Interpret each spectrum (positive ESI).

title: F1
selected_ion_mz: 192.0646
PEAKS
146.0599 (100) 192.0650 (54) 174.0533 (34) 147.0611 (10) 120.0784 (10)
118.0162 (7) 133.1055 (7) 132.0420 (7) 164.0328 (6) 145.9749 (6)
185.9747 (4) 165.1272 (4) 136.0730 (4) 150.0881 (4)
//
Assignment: Likely formula C10H9NO3 ([M+H]+, ion C10H10NO3+). A better scan would help confirm this. Estimated probability 0.80. Eluted at 2.5 min.
Peak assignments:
  146.0599 C9H8NO+ loss of CH2O2
  164.0328 C8H6NO3+ loss of C2H4
  174.0533 C10H8NO2+ loss of H2O
  192.0650 precursor

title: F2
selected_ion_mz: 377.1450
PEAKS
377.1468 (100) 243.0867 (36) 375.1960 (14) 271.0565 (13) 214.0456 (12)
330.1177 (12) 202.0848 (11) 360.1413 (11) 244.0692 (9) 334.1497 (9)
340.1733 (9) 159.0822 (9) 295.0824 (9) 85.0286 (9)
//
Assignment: Low-mass fragments fit 85.0286 C4H5O2+. Eluted at 2.3 min.

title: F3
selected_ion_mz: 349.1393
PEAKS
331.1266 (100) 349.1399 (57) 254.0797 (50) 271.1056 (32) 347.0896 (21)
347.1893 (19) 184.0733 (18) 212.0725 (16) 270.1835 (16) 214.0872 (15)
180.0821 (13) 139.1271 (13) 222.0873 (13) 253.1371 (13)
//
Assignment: Unknown. Eluted at 2.3 min.

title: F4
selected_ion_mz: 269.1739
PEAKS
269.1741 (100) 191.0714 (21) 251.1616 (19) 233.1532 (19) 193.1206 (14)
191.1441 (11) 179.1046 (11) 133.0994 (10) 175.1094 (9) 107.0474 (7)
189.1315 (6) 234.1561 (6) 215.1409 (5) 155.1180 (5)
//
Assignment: Neutral losses: H2O to 251.1616, 2 H2O to 233.1532, 3 H2O to 215.1409. Eluted at 2.3 min.

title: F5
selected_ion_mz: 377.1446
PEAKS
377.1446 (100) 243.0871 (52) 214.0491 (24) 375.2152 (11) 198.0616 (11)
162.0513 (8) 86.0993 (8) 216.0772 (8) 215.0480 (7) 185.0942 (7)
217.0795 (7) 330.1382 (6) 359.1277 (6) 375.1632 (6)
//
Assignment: Tentatively Riboflavin, Cc1cc2nc3c(=O)[nH]c(=O)nc-3n(CC(O)C(O)C(O)CO)c2cc1C (C17H20N4O6, [M+H]+). Likely class: Pteridines and derivatives. Estimated probability 0.58. Eluted at 2.4 min.
Peak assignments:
  185.0942 C11H11N3+•
  214.0491 C12H8NO3+
  216.0772 C13H12O3+•
  243.0871 C12H11N4O2+
  377.1446 precursor
Ranked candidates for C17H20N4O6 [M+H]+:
  Riboflavin, Cc1cc2nc3c(=O)[nH]c(=O)nc-3n(CC(O)C(O)C(O)CO)c2cc1C 0.58
  Cc1ccc2c(nc3c(=O)[nH]c(=O)nc-3n2CC(O)C(O)C(O)CO)c1C 0.10
  other 0.32

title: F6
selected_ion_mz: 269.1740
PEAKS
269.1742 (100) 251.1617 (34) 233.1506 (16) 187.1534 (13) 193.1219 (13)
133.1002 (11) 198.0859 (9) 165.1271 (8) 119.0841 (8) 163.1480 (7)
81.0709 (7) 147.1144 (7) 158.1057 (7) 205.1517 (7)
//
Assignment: The ion is C15H25O4+. Eluted at 2.4 min.

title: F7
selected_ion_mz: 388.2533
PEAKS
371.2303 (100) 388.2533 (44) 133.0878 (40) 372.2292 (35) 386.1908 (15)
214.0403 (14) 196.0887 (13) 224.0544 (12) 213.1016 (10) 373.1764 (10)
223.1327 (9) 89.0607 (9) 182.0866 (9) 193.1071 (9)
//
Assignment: Ion formula probably C16H38NO9+. The call may need more than this one scan. Eluted at 2.4 min.

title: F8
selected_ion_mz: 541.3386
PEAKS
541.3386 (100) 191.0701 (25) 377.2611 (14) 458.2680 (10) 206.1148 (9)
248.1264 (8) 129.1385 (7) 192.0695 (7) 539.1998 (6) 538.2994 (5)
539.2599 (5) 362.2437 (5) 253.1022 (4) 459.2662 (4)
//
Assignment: Ion formula probably C30H45N4O5+. A better scan would help confirm this. Eluted at 2.3 min.

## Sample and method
Source: Mus musculus
Mass spectrometer: Bruker impact HD (Q-TOF)
Preparation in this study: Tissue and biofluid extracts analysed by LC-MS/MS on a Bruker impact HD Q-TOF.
Time: embryonic day 17.5
Title: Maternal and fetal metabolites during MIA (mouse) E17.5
